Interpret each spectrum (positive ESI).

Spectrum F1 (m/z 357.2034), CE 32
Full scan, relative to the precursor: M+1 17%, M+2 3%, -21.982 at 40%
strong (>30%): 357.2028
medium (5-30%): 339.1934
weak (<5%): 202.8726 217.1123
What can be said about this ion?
Ion formula probably C20H30NaO4+. This scan alone may not settle the call. Estimated probability 0.76. tR 13.3 min.
Annotated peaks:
339.1934 = C20H28NaO3+ (H2O lost)
357.2028 = precursor

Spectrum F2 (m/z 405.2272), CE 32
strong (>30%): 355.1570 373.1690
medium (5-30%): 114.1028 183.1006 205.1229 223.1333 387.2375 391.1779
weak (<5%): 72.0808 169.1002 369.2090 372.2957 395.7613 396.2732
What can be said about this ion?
Ion formula probably C23H33O6+. Another ion of the same compound would help confirm this. The spectrum may be mixed. tR 13.2 min.

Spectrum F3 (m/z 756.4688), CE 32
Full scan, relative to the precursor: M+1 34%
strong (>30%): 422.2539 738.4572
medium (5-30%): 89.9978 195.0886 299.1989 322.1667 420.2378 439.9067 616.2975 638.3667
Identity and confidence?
Neutral losses: H2O to 738.4572. tR 13.2 min.

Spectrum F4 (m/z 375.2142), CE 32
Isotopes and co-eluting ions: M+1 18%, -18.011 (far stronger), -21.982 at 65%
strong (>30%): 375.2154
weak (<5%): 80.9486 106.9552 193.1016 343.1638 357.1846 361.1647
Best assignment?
The ion is C20H32NaO5+. This scan alone may not settle the call. tR 13.2 min.

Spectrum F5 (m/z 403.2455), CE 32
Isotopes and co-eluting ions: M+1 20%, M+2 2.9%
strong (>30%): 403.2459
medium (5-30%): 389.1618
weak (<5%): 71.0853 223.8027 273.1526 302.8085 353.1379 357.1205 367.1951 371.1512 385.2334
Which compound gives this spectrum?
Ion formula probably C22H36NaO5+. tR 13.3 min.

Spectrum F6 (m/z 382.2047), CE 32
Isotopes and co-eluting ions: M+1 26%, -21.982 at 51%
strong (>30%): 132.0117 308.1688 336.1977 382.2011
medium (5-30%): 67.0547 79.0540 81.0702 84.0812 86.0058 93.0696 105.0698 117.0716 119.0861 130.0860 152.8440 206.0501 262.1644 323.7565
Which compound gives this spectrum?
Small ions: 130.0860 C6H12NO2+, 119.0861 C9H11+, 105.0698 C8H9+, 93.0696 C7H9+, 84.0812 C5H10N+, 81.0702 C6H9+, 79.0540 C6H7+, 67.0547 C5H7+. tR 13.2 min.

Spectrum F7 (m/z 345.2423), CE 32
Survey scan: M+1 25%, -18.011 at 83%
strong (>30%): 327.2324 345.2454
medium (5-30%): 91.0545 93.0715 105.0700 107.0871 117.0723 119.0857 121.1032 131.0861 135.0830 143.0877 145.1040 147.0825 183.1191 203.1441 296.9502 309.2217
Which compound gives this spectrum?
Neutral losses: H2O to 327.2324, 2 H2O to 309.2217. Tentative formulas, best first: C22H33O3+ (42% of fragment height). If C22H33O3+: peaks explained: 327.2324 C22H31O2+, 309.2217 C22H29O+, 203.1441 C14H19O+, 131.0861 C10H11+, 119.0857 C9H11+, 105.0700 C8H9+, 91.0545 C7H7+. tR 13.2 min.

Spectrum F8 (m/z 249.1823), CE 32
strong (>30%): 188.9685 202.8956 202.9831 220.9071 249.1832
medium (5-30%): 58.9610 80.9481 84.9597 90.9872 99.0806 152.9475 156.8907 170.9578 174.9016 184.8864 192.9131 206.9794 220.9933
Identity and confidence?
Likely inorganic or metal-containing ion. Estimated probability 0.80. The spectrum may be mixed. tR 13.2 min.

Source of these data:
Organism: Homo sapiens
Mass spectrometer: Thermo Q Exactive HF-X Orbitrap
Study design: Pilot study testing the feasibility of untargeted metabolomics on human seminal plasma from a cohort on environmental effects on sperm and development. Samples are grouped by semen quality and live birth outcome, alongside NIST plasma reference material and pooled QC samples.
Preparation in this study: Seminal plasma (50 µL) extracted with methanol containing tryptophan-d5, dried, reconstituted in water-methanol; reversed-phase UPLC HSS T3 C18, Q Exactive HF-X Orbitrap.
Clinical group: low semen quality
Birth outcome: Live birth
Material: seminal plasma
Sample: seminal quality: LSQ
Project: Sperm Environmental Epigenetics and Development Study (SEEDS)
